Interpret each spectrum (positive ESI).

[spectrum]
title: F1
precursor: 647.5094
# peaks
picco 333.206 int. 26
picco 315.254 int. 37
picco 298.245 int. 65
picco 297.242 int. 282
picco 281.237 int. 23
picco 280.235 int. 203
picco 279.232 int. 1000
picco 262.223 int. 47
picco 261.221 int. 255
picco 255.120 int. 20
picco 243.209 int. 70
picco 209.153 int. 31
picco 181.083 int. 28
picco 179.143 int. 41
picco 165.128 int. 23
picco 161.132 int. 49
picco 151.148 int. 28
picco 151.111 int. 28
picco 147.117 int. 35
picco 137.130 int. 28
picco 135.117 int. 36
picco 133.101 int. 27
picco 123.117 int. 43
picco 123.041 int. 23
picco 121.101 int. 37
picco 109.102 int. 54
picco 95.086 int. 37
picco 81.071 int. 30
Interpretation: Ion formula probably C36H71O9+. Eluted at 370 s.
Peak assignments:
- 297.242 C18H33O3+
- 279.232 C18H31O2+
- 261.221 C18H29O+
- 243.209 C18H27+
- 179.143 C12H19O+
- 161.132 C12H17+
- 123.117 C9H15+
- 109.102 C8H13+

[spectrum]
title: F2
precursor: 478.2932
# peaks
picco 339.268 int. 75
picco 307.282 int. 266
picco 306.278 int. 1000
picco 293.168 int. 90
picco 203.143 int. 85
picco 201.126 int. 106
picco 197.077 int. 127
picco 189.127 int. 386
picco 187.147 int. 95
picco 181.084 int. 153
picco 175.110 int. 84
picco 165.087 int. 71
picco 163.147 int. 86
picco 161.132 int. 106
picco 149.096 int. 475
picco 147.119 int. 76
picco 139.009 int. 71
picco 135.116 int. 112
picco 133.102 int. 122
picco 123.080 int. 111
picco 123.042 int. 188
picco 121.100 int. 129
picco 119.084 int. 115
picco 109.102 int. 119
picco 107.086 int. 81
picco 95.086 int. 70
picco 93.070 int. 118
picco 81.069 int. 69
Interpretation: Ion formula probably C23H45NO7P+. Eluted at 370 s.
Chance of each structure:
- 0.34 GP-NAE 18:2, CCCCCC=CCC=CCCCCCCCC(=O)NCCOP(=O)(O)OCC(O)CO as [M+H]+
- 0.04 CCCCCC=CCC=CCC=CCCCCC(=O)OCC(O)COP(=O)(O)OCC as [M+NH4]+
- 0.62 other
Peak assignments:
- 306.278 C20H36NO+
- 203.143 C14H19O+
- 201.126 C14H17O+
- 189.127 C13H17O+
- 187.147 C14H19+
- 163.147 C12H19+
- 161.132 C12H17+
- 149.096 C10H13O+
- 135.116 C10H15+
- 133.102 C10H13+
- 123.080 C8H11O+
- 121.100 C9H13+
- 119.084 C9H11+
- 109.102 C8H13+
- 107.086 C8H11+
- 95.086 C7H11+
- 93.070 C7H9+
- 81.069 C6H9+

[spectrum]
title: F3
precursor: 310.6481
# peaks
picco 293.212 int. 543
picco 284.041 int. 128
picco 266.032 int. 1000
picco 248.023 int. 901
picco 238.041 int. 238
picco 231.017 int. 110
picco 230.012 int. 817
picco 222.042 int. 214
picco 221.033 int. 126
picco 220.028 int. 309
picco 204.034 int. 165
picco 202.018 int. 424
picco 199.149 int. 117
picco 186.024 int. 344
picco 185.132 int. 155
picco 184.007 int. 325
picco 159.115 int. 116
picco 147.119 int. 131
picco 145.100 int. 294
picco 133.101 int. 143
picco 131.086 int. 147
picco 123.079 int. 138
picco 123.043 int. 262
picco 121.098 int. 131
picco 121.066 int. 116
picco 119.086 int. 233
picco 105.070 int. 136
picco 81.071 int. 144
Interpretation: By mass alone: 105.070 C8H9+, 81.071 C6H9+. Eluted at 371 s.

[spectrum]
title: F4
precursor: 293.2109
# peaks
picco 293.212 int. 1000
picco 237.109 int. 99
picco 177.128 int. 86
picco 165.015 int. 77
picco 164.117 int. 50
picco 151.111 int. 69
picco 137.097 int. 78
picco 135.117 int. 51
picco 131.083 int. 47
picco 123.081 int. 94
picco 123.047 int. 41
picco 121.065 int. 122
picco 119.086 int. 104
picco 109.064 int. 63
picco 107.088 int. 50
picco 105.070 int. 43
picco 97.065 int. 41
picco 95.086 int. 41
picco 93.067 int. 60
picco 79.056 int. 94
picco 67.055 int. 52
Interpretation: Ion formula probably C18H29O3+. Eluted at 371 s.
Chance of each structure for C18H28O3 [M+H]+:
- 0.08 CC1=C2CCCCC2(C)CC(OC(=O)CC(C)(C)C)C1=O
- 0.07 CCCCCC(=O)OC1CC2(C)CCCCC2=C(C)C1=O
- 0.05 CCC1=C2CCC3(C)C(OCOC)CCC3C2CCC1=O
- 0.80 other
Peak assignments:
- 293.212 C18H29O3+ (precursor)
- 177.128 C12H17O+
- 151.111 C10H15O+
- 135.117 C10H15+
- 123.081 C8H11O+
- 121.065 C8H9O+
- 119.086 C9H11+
- 109.064 C7H9O+
- 105.070 C8H9+
- 97.065 C6H9O+
- 95.086 C7H11+
- 67.055 C5H7+

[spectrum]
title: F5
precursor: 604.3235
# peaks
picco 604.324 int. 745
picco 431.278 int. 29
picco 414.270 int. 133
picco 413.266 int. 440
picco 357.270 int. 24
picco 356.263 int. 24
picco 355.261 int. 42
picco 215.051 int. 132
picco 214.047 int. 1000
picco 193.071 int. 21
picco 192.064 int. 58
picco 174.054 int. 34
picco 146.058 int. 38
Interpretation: Ion formula probably C34H47NNaO7+. Eluted at 373 s.
Chance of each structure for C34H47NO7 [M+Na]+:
- 0.23 CC(CCC(=O)O)C1CCC2C3C(O)CC4CC(OC(=O)CC5C(=O)Nc6ccccc65)CCC4(C)C3CC(O)C12C (in silico)
- 0.77 other
Peak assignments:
- 604.324 C34H47NNaO7+ (precursor)
- 214.047 C10H9NNaO3+

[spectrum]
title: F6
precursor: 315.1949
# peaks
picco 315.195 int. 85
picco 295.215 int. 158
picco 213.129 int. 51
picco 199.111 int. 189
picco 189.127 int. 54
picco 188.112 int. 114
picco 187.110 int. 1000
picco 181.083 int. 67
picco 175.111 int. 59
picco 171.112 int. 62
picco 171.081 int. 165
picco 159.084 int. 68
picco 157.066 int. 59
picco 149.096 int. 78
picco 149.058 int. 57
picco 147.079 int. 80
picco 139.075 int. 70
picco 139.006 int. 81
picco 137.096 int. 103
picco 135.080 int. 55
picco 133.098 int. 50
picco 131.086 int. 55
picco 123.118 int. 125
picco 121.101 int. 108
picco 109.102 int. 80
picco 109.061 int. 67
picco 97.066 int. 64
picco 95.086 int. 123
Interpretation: Likely formula C20H26O3 ([M+H]+, ion C20H27O3+). Eluted at 381 s.
Chance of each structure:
- 0.48 CC(C)c1ccc2c(c1)C(=O)CC1C(C)(C(=O)O)CCCC21C as [M+H]+
- 0.12 CC(C)c1ccc2c(c1)C(=O)CC1C(C)(OC=O)CCCC21C as [M+H]+
- 0.08 CC(C)c1ccc2c(c1)C(OO)CC1C(C)(C(=O)O)CCCC21C as [M+H-H2O]+
- 0.06 C=CCOc1ccc2c(c1)C1(C)CCCC(C)(C(=O)O)C1CC2 as [M+H]+
- 0.03 CC(C)c1c(O)ccc2c1C(O)CC1C(C)(C(=O)O)CCCC21C as [M+H-H2O]+
- 0.23 other
Peak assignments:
- 315.195 C20H27O3+ (precursor)
- 199.111 C14H15O+
- 189.127 C13H17O+
- 187.110 C13H15O+
- 175.111 C12H15O+
- 171.081 C12H11O+
- 157.066 C11H9O+
- 149.096 C10H13O+
- 139.075 C8H11O2+
- 137.096 C9H13O+
- 135.080 C9H11O+
- 131.086 C10H11+
- 123.118 C9H15+
- 121.101 C9H13+
- 109.102 C8H13+
- 97.066 C6H9O+
- 95.086 C7H11+

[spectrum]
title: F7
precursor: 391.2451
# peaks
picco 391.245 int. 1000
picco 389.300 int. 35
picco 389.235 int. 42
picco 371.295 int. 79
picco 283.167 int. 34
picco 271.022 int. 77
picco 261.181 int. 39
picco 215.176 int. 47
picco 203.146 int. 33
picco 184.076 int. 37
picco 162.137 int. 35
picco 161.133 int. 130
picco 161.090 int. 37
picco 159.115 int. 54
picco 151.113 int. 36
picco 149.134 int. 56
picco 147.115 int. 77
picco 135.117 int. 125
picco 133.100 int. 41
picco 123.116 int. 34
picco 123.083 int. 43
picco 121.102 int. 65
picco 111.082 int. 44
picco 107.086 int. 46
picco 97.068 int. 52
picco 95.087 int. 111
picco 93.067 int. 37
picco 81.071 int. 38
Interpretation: Ion formula probably C23H35O5+. A better scan would help confirm this. Eluted at 383 s.

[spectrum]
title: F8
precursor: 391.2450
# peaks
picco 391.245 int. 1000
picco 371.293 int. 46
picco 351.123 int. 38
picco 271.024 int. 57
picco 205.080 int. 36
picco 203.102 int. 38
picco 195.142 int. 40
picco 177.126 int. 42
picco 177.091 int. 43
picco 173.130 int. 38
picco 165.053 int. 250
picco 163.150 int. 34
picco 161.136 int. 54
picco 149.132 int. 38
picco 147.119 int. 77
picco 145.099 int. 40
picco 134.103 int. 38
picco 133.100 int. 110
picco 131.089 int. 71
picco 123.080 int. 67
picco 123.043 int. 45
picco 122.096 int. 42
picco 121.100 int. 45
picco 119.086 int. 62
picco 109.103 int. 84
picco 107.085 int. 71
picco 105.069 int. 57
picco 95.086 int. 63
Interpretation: Ion formula probably C21H36NaO5+. Eluted at 382 s.
Peak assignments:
- 391.245 C21H36NaO5+ (precursor)
- 177.126 C10H18NaO+
- 177.091 C11H13O2+
- 149.132 C11H17+
- 123.080 C8H11O+
- 123.043 C7H7O2+
- 121.100 C9H13+
- 119.086 C9H11+
- 107.085 C8H11+
- 105.069 C8H9+
- 95.086 C7H11+

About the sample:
Source: Mus musculus
Mass spectrometer: maXis
Preparation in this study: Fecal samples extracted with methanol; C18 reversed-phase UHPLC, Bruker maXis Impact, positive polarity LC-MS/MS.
Material: feces
Method: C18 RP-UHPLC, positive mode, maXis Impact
Extract: methanol
Data set: SEED Mouse Fecal
